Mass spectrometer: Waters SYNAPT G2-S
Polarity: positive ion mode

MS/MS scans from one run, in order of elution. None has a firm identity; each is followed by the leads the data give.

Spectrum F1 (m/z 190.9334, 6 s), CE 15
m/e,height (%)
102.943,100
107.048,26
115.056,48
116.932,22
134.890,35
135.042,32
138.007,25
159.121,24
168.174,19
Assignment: Mass differences fit C2H2O3 to 116.932.

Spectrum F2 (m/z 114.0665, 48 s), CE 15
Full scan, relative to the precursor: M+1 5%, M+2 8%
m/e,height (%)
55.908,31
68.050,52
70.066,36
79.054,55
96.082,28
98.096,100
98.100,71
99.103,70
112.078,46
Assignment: Ion formula probably C4H8N3O+. The call may need more than this one scan. Some main peaks are unassigned, so the spectrum may be mixed.

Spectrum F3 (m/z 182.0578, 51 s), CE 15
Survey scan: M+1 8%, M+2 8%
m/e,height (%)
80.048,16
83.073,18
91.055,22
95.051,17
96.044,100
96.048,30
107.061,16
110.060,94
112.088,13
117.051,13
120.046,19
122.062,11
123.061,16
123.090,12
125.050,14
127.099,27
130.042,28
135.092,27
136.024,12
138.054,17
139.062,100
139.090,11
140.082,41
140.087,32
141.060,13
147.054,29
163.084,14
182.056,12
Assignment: Ion formula probably C7H13KNO2+. This ion alone may not settle the call. Some main peaks are unassigned, so the spectrum may be mixed.

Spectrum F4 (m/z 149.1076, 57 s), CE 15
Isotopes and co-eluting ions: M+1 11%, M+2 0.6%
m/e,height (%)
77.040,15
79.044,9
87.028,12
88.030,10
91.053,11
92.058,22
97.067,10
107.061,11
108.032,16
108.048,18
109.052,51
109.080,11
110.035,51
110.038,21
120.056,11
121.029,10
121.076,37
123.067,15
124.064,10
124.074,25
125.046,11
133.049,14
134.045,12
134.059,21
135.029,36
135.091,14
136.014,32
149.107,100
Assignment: Mass differences fit C2H4 to 121.076, C3H6 to 107.061. Ion formula probably C9H13N2+. The call may need more than this one scan. Some main peaks are unassigned, so the spectrum may be mixed.

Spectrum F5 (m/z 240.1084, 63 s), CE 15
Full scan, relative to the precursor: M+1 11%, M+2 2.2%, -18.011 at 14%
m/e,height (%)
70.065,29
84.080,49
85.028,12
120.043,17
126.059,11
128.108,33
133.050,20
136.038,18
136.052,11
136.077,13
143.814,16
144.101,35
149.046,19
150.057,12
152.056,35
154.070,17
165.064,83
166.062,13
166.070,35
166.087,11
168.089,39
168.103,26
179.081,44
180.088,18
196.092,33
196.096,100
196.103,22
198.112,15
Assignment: Mass differences fit C2H4O2 to 180.088, C3H9NO2 to 149.046. [M+H]+ of C9H13N5O3, probably Dihydrobiopterin, CC(O)C(O)C1=Nc2c([nH]c(N)nc2=O)NC1. Class: Pteridines and derivatives. This scan alone may not settle the call. Estimated probability 0.73.
Chance of each structure for C9H13N5O3 [M+H]+: Dihydrobiopterin, CC(O)C(O)C1=Nc2c([nH]c(N)nc2=O)NC1, p=0.73 | CC1OOC1C1CNc2nc(N)[nH]c(=O)c2N1, p=0.04 | CC(O)C(O)C1=Nc2nc(N)[nH]c(=O)c2NC1 (in silico), p=0.03 | not listed, p=0.20

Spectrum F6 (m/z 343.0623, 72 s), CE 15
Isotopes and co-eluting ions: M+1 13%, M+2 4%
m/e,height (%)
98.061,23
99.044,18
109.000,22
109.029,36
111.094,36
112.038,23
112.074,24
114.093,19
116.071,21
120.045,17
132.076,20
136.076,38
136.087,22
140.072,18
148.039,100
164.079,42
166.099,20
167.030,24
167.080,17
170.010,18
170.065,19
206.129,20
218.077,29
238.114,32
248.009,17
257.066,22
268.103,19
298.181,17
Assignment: Mass differences fit C6H8O6 to 167.030. Low-mass fragments fit 140.072 C7H10NO2+, 116.071 C5H10NO2+, 98.061 C5H8NO+. Ranked ion formulas (unconfirmed): C12H16N4O4PS+ 0.11.

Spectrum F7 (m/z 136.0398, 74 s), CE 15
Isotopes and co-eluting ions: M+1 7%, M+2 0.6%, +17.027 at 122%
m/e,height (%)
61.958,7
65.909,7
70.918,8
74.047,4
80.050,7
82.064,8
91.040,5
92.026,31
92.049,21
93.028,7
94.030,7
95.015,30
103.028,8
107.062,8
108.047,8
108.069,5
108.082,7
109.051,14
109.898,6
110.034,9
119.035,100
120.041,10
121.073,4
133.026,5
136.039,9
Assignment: Mass differences fit CO2 to 92.049. Ion formula probably C7H6NO2+. This ion alone may not settle the call. Some main peaks are unassigned, so the spectrum may be mixed.

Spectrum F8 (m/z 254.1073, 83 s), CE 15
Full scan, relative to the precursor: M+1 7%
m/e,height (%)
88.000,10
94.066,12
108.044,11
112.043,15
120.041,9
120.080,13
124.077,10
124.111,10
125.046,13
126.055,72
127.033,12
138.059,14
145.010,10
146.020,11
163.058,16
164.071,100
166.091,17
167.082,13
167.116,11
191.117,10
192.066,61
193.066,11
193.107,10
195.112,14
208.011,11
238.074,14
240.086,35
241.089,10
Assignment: Low-mass fragments fit 94.066 C6H8N+.

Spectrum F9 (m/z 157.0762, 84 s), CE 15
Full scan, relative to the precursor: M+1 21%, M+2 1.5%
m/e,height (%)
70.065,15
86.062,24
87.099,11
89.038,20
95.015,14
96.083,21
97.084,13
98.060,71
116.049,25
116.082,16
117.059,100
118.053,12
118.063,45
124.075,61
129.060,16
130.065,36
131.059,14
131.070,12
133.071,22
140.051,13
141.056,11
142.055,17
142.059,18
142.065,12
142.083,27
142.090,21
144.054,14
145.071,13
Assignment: Mass differences fit HCN to 130.065. Ion formula probably C10H9N2+. Some main peaks are unassigned, so the spectrum may be mixed.

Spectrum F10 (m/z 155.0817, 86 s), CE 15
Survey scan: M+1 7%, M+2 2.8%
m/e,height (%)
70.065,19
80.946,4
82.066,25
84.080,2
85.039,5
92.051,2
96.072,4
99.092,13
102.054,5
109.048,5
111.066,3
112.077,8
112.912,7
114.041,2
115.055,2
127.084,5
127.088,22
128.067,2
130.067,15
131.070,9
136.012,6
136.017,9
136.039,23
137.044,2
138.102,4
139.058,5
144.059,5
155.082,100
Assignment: Mass differences fit CO to 127.088. [M+H]+ of C7H10N2O2; a weak lead is Cyclo-prolylglycine, O=C1NCC(=O)N2CCCC12 or something close to it.

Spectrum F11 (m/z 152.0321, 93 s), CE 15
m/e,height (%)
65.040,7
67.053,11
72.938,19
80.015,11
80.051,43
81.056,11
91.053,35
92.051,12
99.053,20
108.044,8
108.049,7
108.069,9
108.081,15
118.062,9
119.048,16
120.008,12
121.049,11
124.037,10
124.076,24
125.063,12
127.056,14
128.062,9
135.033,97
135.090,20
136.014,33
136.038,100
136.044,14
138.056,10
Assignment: Low-mass fragments fit 80.051 C5H6N+.

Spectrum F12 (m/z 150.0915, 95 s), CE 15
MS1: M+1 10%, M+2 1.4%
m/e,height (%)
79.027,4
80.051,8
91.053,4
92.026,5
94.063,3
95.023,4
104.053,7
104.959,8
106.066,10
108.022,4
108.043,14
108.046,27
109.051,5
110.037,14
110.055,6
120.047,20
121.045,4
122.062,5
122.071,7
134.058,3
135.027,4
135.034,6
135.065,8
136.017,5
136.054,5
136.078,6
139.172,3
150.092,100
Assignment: Assigned ions: 122.062 C7H8NO+, 106.066 C7H8N+, 91.053 C7H7+. Ion formula probably C9H12NO+.

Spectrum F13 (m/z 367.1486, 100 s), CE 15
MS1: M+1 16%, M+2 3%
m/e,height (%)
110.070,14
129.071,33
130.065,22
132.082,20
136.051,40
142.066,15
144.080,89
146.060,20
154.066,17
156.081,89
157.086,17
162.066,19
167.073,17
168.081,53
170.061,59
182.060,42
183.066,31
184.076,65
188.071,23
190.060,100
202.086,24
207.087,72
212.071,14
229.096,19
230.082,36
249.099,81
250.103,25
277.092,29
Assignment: The ion at 184.076 would be the monomer if this is a proton-bound dimer. Low-mass fragments fit 156.081 C11H10N+, 142.066 C10H8N+, 132.082 C9H10N+, 129.071 C10H9+.

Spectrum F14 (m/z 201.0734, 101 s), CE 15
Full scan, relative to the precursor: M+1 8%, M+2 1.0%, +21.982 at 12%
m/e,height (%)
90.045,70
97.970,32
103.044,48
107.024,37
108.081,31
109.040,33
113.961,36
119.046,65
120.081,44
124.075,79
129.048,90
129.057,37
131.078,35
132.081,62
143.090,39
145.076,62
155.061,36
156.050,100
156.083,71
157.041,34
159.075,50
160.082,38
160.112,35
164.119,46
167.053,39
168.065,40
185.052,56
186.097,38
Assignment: Low-mass fragments fit 108.081 C7H10N+.

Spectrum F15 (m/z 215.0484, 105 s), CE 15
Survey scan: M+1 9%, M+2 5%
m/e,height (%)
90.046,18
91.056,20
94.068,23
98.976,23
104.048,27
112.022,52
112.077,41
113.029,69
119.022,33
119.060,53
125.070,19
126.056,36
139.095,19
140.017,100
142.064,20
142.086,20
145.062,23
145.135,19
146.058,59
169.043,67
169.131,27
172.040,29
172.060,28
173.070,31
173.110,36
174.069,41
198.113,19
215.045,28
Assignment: Mass differences fit CH2O2 to 169.043, C2H5NO2 to 140.017. Main product ions: 169.043 C7H9N2OS+, 140.017 C6H6NOS+, 126.056 C6H8NO2+, 119.060 C7H7N2+, 112.077 C6H10NO+, 112.022 C5H6NS+. Ion formula probably C8H11N2O3S+.

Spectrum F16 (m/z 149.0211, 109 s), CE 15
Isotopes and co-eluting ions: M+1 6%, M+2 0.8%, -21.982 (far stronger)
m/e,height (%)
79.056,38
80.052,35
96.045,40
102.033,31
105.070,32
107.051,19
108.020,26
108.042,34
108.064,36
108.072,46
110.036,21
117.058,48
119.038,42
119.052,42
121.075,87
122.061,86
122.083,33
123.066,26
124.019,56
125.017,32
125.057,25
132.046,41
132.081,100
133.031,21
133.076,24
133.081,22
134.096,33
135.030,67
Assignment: No confident match or formula.

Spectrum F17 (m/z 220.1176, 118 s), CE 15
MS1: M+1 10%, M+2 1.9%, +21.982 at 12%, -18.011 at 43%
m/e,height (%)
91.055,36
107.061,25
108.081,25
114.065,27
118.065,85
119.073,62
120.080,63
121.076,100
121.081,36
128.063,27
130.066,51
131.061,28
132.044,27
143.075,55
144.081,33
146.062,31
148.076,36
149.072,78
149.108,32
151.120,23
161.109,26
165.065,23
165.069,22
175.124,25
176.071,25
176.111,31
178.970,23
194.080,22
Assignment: Ion formula C9H18NO5+; adduct and structure open. This scan alone may not settle the call. Some main peaks are unassigned, so the spectrum may be mixed.

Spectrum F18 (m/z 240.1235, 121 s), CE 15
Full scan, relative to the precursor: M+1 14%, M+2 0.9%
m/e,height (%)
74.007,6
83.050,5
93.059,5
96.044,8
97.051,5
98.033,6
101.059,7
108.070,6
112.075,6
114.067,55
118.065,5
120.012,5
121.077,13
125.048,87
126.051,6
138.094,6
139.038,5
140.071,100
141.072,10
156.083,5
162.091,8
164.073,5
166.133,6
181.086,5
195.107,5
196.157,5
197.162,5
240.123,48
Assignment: Ion formula probably C12H18NO4+. The call may need more than this one scan. Estimated probability 0.83.

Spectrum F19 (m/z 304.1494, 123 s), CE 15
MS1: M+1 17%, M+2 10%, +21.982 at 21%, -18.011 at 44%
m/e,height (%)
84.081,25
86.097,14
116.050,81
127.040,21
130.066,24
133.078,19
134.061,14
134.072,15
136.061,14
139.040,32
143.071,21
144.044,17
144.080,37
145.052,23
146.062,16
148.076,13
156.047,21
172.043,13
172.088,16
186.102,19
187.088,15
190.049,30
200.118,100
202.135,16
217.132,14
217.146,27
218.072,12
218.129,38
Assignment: Ion formula probably C12H22N3O6+. The call may need more than this one scan. Estimated probability 0.59.
